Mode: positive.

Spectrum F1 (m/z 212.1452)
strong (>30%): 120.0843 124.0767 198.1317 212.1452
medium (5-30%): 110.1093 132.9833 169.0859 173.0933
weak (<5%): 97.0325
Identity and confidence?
Ion formula probably C15H18N+. This scan alone may not settle the call. Observed at 8.3 min.

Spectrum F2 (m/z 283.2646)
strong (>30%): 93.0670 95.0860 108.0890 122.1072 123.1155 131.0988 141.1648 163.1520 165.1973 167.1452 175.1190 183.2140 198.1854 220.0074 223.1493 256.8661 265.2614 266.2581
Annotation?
Ion formula probably C18H35O2+. Much of the strong signal is not assigned to this ion. Observed at 7.4 min.

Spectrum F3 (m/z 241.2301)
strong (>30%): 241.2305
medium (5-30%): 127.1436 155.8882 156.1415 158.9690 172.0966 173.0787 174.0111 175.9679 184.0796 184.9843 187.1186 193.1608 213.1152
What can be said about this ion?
Ion formula probably C14H29N2O+. This scan alone may not settle the call. Much of the strong signal is not assigned to this ion. Observed at 9.5 min.

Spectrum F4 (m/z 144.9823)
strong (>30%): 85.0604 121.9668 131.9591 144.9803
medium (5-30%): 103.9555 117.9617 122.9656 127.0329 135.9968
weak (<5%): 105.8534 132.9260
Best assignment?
Likely inorganic or metal-containing ion. Observed at 7.7 min.

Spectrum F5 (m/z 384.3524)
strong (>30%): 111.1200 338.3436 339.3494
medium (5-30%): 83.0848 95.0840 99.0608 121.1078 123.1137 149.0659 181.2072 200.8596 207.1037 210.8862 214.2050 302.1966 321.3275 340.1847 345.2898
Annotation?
Small ions: 83.0848 C6H11+. Observed at 8.5 min.

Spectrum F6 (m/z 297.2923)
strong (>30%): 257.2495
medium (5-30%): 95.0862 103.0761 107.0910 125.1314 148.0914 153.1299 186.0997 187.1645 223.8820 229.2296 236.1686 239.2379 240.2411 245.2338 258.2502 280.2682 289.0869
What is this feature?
Precursor loses C5H8 to 229.2296. Small ions: 95.0862 C7H11+. Observed at 7.8 min.

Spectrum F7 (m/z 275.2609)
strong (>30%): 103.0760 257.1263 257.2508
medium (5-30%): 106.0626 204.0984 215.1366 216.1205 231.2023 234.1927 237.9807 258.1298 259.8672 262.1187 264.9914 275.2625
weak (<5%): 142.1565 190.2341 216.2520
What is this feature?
Ion formula probably C16H35O3+. Another ion of the same compound would help confirm this. Observed at 7.8 min.

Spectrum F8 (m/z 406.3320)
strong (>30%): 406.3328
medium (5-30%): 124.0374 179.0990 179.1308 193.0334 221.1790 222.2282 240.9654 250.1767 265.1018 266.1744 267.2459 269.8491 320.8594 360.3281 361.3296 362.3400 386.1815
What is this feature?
Ion formula probably C25H44NO3+. Observed at 8.5 min.

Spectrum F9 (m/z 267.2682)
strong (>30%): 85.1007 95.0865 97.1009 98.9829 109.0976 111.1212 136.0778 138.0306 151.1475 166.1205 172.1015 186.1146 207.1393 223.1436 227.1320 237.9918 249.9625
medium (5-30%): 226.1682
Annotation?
Ion C18H35O+, likely [M+H]+ of C18H34O; structure open. Much of the strong signal is not assigned to this ion. Observed at 7.7 min.

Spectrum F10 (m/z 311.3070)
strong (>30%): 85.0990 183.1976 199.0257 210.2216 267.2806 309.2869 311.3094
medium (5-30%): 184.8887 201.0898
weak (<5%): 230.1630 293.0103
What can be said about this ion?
Ion formula probably C19H39N2O+. Observed at 7.5 min.

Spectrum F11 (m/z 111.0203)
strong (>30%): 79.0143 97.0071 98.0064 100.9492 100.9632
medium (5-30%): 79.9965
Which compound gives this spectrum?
Ion formula probably C2H8O3P+. This scan alone may not settle the call. Much of the strong signal is not assigned to this ion. Observed at 7.3 min.

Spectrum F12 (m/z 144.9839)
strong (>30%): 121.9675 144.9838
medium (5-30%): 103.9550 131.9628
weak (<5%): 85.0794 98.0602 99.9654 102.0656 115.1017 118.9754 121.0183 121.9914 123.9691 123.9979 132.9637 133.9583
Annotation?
Likely iron adduct ion: FeC3H7NO2+. This scan alone may not settle the call. Observed at 8.8 min.

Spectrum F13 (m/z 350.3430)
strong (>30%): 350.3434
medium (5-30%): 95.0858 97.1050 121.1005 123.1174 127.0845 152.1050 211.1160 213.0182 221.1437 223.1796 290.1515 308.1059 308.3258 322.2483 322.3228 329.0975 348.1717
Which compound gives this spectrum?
Small ions: 123.1174 C9H15+, 95.0858 C7H11+. Observed at 7.6 min.

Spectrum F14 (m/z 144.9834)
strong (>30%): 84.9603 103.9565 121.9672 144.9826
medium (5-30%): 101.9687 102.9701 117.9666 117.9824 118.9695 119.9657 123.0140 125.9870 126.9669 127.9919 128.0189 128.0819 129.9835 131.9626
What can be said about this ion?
Likely inorganic or metal-containing ion. This scan alone may not settle the call. Observed at 10.0 min.

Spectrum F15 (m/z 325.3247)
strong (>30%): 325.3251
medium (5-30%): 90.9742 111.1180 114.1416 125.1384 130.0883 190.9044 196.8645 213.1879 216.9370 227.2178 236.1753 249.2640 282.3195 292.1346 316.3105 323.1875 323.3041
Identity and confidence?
Precursor loses HNCO to 282.3195. Small ions: 111.1180 C8H15+. Observed at 9.4 min.

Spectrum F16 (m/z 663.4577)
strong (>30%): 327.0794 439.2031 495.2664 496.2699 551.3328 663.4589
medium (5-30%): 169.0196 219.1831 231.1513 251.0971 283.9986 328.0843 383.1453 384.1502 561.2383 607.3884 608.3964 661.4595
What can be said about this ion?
Tentatively Tris(2,4-di-tert-butylphenyl)phosphate, CC(C)(C)c1ccc(OP(=O)(Oc2ccc(C(C)(C)C)cc2C(C)(C)C)Oc2ccc(C(C)(C)C)cc2C(C)(C)C)c(C(C)(C)C)c1 (C42H63O4P, [M+H]+). Observed at 8.8 min.
Ranked candidates for C42H63O4P [M+H]+: Tris(2,4-di-tert-butylphenyl)phosphate, CC(C)(C)c1ccc(OP(=O)(Oc2ccc(C(C)(C)C)cc2C(C)(C)C)Oc2ccc(C(C)(C)C)cc2C(C)(C)C)c(C(C)(C)C)c1 (0.50); tris(3,4-ditert-butylphenyl) phosphate, CC(C)(C)c1ccc(OP(=O)(Oc2ccc(C(C)(C)C)c(C(C)(C)C)c2)Oc2ccc(C(C)(C)C)c(C(C)(C)C)c2)cc1C(C)(C)C (0.05); tris(2,5-ditert-butylphenyl) phosphate, CC(C)(C)c1ccc(C(C)(C)C)c(OP(=O)(Oc2cc(C(C)(C)C)ccc2C(C)(C)C)Oc2cc(C(C)(C)C)ccc2C(C)(C)C)c1 (0.04); tris(3,5-ditert-butylphenyl) phosphate, CC(C)(C)c1cc(OP(=O)(Oc2cc(C(C)(C)C)cc(C(C)(C)C)c2)Oc2cc(C(C)(C)C)cc(C(C)(C)C)c2)cc(C(C)(C)C)c1 (0.04); tris(2,3-ditert-butylphenyl) phosphate, CC(C)(C)c1cccc(OP(=O)(Oc2cccc(C(C)(C)C)c2C(C)(C)C)Oc2cccc(C(C)(C)C)c2C(C)(C)C)c1C(C)(C)C (0.04); not listed (0.33)
Annotated peaks: 663.4589 = precursor; 607.3884 = C38H56O4P+ loss of C4H8; 551.3328 = C34H48O4P+ loss of C8H16; 495.2664 = C30H40O4P+ loss of C12H24; 439.2031 = C26H32O4P+

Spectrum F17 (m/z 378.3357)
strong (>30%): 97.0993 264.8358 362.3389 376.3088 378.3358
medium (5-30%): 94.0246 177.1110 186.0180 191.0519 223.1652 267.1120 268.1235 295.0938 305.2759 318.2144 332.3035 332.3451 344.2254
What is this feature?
The ion is C22H45NNaO2+. Another ion of the same compound would help confirm this. Much of the strong signal is not assigned to this ion. Observed at 7.4 min.

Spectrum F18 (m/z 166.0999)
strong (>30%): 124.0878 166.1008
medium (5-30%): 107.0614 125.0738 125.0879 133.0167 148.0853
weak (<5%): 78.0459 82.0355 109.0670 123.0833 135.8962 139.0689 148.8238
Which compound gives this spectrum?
Formula candidates: C6H17NO2P+ (score 0.12, explains 45%). Observed at 9.0 min.

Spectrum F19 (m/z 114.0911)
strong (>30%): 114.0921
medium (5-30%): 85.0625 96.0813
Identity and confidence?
Ion C6H12NO+, likely [M+H]+ of C6H11NO; structure open. This scan alone may not settle the call. Observed at 9.9 min.
Annotated peaks: 114.0921 = precursor; 96.0813 = C6H10N+ loss of H2O

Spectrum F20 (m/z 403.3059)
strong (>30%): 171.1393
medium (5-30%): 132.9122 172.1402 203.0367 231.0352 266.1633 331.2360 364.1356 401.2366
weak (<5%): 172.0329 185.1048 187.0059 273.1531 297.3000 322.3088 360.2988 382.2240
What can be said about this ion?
Ion formula probably C22H43O6+. Observed at 7.6 min.
Ranked candidates for C22H42O6 [M+H]+: Triethylene glycol bis(2-ethylhexanoate), CCCCC(CC)C(=O)OCCOCCOCCOC(=O)C(CC)CCCC (0.18); not listed (0.82)
Annotated peaks: 171.1393 = C10H19O2+

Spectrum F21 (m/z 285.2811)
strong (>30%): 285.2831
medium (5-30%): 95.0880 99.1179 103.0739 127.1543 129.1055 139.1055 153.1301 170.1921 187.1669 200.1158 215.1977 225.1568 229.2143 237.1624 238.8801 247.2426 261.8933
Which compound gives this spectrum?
Small ions: 99.1179 C7H15+. Observed at 8.4 min.

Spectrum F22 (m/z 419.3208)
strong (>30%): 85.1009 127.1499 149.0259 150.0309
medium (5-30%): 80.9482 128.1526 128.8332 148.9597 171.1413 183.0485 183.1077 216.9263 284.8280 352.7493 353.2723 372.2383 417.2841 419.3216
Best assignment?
Ion formula probably C26H43O4+. This scan alone may not settle the call. Much of the strong signal is not assigned to this ion. Observed at 9.0 min.

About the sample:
Sample origin: Pan troglodytes
Instrument: maXis
Preparation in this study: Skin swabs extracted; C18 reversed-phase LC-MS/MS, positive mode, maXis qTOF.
Material: skin swab
Method: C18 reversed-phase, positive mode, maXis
Project: Skin of the Hadza - C18-LC-MS/MS Positive Polarity
Tags: food, honey, plants, environment
